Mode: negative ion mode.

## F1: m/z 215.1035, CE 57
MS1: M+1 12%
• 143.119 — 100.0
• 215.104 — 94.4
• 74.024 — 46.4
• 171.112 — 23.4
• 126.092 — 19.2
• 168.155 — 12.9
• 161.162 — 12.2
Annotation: Ranked ion formulas (unconfirmed): C9H15N2O4- (79% of fragment height). If right, neutral C9H16N2O4, [M-H]-. If C9H15N2O4-: peaks explained: 171.112 C8H15N2O2-, 143.119 C7H15N2O-, 126.092 C7H12NO-, 74.024 C2H4NO2-. Precursor loses CO2 to 171.112. Observed at 94 s.

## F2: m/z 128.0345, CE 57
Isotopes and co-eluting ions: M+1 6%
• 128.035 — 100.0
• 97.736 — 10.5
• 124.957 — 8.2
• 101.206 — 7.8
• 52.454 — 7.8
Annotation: Ion formula probably C5H6NO3-. A better scan would help confirm this. Observed at 94 s.

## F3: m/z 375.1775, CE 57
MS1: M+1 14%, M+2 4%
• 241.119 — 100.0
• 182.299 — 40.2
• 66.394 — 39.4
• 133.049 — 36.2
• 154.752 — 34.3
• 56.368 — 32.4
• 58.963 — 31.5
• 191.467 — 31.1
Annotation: Ion formula probably C14H32O9P-. Some main peaks are unassigned, so the spectrum may be mixed. Observed at 95 s.

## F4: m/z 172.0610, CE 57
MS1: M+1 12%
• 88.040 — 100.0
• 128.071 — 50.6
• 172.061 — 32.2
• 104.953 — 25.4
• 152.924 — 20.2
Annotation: Likely formula C7H11NO4 ([M-H]-, ion C7H10NO4-). Likely class: Carboxylic acids and derivatives. (p = 0.90). Observed at 95 s.
Peak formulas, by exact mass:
  m/z 172.061 precursor
  m/z 128.071 C6H10NO2-
  m/z 88.040 C3H6NO2-

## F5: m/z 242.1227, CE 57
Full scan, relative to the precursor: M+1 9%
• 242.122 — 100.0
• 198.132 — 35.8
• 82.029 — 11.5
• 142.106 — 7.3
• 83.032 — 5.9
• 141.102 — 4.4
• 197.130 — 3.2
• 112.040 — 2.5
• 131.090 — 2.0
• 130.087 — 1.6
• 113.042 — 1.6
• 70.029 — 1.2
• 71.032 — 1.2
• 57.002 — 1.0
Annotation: Ion formula probably C11H17N2O4-. The selected precursor is its M+1 isotope peak. Observed at 95 s.

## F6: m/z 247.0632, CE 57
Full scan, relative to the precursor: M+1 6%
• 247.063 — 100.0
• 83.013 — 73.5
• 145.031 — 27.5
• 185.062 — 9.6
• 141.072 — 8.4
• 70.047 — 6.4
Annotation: Ranked ion formulas (unconfirmed): C10H15O5S- (89% of fragment height). Observed at 97 s.

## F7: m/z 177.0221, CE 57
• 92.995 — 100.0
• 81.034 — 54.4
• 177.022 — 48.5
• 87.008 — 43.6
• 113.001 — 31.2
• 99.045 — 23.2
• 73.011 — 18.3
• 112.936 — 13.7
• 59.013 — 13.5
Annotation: Ion formula probably C6H9O4S-. (p = 0.57). Observed at 97 s.
Peak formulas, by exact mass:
  m/z 177.022 precursor
  m/z 99.045 C5H7O2-
  m/z 87.008 C3H3O3-
  m/z 81.034 C5H5O-
  m/z 73.011 C3H5S-
  m/z 59.013 C2H3O2-

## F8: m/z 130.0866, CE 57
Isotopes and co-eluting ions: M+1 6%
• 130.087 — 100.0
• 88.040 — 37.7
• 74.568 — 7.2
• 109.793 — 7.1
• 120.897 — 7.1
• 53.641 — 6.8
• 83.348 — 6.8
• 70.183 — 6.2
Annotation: Composition C6H12NO2-; not identified further. A better scan would help confirm this. Observed at 97 s.

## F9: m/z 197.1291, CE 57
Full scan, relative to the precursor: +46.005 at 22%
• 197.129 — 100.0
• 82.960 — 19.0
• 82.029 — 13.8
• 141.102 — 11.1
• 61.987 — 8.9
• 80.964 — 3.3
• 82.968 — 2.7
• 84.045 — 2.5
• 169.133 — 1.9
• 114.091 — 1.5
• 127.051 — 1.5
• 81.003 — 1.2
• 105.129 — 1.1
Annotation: Composition C10H17N2O2-; not identified further. Observed at 97 s.

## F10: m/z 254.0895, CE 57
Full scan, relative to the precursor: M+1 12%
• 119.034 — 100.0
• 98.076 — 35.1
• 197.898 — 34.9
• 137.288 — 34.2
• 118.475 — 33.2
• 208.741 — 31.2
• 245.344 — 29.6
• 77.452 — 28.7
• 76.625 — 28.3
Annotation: Ion formula probably C9H12N5O4-. Some main peaks are unassigned, so the spectrum may be mixed. Observed at 97 s.

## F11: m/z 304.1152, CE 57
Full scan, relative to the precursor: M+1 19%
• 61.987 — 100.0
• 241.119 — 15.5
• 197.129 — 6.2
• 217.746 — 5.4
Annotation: Ion formula probably C11H18N3O7-. Likely class: Carboxylic acids and derivatives. (p = 0.70). Observed at 98 s.
Peak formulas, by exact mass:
  m/z 197.129 C10H17N2O2-

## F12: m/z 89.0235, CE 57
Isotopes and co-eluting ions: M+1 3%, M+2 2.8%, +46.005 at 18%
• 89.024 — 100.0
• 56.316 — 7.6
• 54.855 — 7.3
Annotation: Composition C3H5O3-; not identified further. May be an in-source fragment. Observed at 99 s.

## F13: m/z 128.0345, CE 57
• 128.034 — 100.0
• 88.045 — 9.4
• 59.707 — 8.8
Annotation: Ion formula probably C5H6NO3-. A better scan would help confirm this. Observed at 99 s.

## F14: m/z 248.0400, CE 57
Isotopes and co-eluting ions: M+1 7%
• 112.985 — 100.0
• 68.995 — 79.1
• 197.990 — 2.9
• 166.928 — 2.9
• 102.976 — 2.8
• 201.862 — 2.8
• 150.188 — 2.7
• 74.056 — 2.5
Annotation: [M+CF3COO]- of C5H5N5, probably Adenine, Nc1nc[nH]c2ncnc1-2. This ion alone may not settle the call. (p = 0.88). Observed at 99 s.
Peak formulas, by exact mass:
  m/z 112.985 C2F3O2-
  m/z 68.995 CF3-

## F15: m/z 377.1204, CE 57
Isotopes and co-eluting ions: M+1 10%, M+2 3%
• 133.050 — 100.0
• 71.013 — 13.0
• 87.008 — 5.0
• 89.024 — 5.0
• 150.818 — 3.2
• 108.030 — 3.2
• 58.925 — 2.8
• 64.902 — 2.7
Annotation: Unknown. Observed at 100 s.

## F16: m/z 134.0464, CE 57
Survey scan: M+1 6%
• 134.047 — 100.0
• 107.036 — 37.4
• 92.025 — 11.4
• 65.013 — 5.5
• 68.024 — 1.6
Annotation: Tentatively Adenine, Nc1nc[nH]c2ncnc1-2 (C5H5N5, [M-H]-). A better scan would help confirm this. (p = 0.61). Observed at 100 s.
Peak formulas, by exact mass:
  m/z 134.047 precursor
  m/z 107.036 C4H3N4-
  m/z 92.025 C4H2N3-
  m/z 65.013 C3HN2-
Ranked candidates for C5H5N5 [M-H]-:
  Adenine, Nc1nc[nH]c2ncnc1-2: 0.61
  none of these: 0.39

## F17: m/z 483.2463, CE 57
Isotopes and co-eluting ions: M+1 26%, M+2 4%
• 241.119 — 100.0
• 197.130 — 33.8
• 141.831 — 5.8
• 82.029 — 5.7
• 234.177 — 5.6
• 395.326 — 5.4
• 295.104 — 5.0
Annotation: Ion formula probably C22H35N4O8-. (p = 0.60). Observed at 100 s.
Peak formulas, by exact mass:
  m/z 295.104 C12H15N4O5-
  m/z 241.119 C11H17N2O4-
  m/z 197.130 C10H17N2O2-
  m/z 82.029 C4H4NO-

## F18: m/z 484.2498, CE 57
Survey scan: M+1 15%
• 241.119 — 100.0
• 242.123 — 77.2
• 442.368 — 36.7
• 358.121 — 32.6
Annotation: Ion formula probably C22H35N4O8-. The selected precursor is its M+1 isotope peak. (p = 0.83). Observed at 100 s.

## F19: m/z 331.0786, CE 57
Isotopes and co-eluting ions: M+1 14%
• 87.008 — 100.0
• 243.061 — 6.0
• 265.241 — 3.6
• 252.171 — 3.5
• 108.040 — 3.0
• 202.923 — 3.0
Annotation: Ranked ion formulas (unconfirmed): C10H20O10P- (72% of fragment height); C12H15N2O9- (63% of fragment height). If right, neutral C10H21O10P, [M-H]-. If C10H20O10P-: assigned ions: 243.061 C7H16O7P-, 87.008 C3H3O3-. Observed at 101 s.

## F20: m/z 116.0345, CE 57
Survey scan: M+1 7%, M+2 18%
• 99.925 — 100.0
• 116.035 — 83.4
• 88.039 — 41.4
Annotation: Composition C4H6NO3-; not identified further. Observed at 101 s.

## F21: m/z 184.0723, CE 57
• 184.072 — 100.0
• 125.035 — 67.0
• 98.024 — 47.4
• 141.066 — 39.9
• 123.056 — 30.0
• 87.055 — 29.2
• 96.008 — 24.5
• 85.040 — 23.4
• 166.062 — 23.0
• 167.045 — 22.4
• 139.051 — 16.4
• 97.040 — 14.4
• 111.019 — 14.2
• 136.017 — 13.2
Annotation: Tentatively 2-(5-methyl-3,6-dioxopiperazin-2-yl)acetamide, CC1NC(=O)C(CC(N)=O)NC1=O or a related isomer (C7H11N3O3, [M-H]-). Likely class: Carboxylic acids and derivatives. (p = 0.68). Observed at 101 s.
Peak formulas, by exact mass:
  m/z 184.072 precursor
  m/z 167.045 C7H7N2O3-
  m/z 166.062 C7H8N3O2-
  m/z 141.066 C6H9N2O2-
  m/z 139.051 C6H7N2O2-
  m/z 125.035 C5H5N2O2-
  m/z 123.056 C6H7N2O-
  m/z 111.019 C4H3N2O2-
  m/z 98.024 C4H4NO2-
  m/z 97.040 C4H5N2O-
  m/z 96.008 C4H2NO2-
  m/z 87.055 C3H7N2O-
  m/z 85.040 C3H5N2O-
Ranked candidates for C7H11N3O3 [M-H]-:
  2-(5-methyl-3,6-dioxopiperazin-2-yl)acetamide, CC1NC(=O)C(CC(N)=O)NC1=O: 0.68
  none of these: 0.32

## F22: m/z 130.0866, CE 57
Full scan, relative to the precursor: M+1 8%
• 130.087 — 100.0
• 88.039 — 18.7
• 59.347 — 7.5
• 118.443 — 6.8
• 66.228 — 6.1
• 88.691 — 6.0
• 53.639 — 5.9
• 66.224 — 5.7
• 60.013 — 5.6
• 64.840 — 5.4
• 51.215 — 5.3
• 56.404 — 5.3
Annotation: Composition C6H12NO2-; not identified further. A better scan would help confirm this. Observed at 101 s.

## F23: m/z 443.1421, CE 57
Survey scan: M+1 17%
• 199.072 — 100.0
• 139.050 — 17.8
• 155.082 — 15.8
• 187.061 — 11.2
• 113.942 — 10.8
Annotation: Ranked ion formulas (unconfirmed): C17H23N4O10- (87% of fragment height). Observed at 102 s.

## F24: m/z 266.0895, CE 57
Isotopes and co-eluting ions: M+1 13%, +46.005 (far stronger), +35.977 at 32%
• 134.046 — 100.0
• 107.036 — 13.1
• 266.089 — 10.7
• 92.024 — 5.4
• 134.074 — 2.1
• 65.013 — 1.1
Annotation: [M-H]- of C10H13N5O4, probably Adenosine, Nc1ncnc2c1ncn2C1OC(CO)C(O)C1O. (p = 0.78). Observed at 103 s.
Peak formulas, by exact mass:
  m/z 266.089 precursor
  m/z 134.046 C5H4N5- deprotonated adenine
  m/z 92.024 C4H2N3-
Ranked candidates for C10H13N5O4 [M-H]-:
  Adenosine, Nc1ncnc2c1ncn2C1OC(CO)C(O)C1O: 0.78
  none of these: 0.22

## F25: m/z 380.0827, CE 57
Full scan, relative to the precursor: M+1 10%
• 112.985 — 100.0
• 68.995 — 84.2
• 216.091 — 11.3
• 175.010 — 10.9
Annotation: [M+CF3COO]- of C10H13N5O4, probably Adenosine, Nc1ncnc2c1ncn2C1OC(CO)C(O)C1O. This ion alone may not settle the call. (p = 0.72). Observed at 103 s.
Peak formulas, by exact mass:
  m/z 112.985 C2F3O2-
  m/z 68.995 CF3-

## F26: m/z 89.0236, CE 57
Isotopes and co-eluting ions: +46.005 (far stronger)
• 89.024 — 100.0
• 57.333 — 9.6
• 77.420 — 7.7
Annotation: Composition C3H5O3-; not identified further. A better scan would help confirm this. Observed at 103 s.

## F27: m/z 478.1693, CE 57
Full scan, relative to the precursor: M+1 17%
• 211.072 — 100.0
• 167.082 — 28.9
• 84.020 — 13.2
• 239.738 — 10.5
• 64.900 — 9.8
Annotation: Ranked ion formulas (unconfirmed): C18H28N3O12- (75% of fragment height). Observed at 104 s.

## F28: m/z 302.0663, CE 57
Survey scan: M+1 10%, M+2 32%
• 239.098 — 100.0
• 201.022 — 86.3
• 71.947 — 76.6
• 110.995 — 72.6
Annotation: Composition C10H13ClN5O4-; not identified further. This ion alone may not settle the call. Some main peaks are unassigned, so the spectrum may be mixed. Observed at 104 s.

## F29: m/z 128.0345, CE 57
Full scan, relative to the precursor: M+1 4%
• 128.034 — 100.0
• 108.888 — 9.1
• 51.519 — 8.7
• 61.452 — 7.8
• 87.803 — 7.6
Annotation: Composition C5H6NO3-; not identified further. A better scan would help confirm this. Observed at 104 s.

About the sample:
Mass spectrometer: Thermo Q Exactive HF hybrid Orbitrap
Preparation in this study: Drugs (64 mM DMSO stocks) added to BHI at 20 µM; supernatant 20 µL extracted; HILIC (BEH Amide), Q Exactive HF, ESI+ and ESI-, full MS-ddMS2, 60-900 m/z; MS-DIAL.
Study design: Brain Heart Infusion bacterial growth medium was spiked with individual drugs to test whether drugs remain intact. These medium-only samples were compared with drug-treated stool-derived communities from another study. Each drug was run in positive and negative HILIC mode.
Dose: 20 µM
Treatment: Metoclopramidehydrochloride
Run type: medium control
Medium: Brain Heart Infusion
Material: bacterial growth medium
Title: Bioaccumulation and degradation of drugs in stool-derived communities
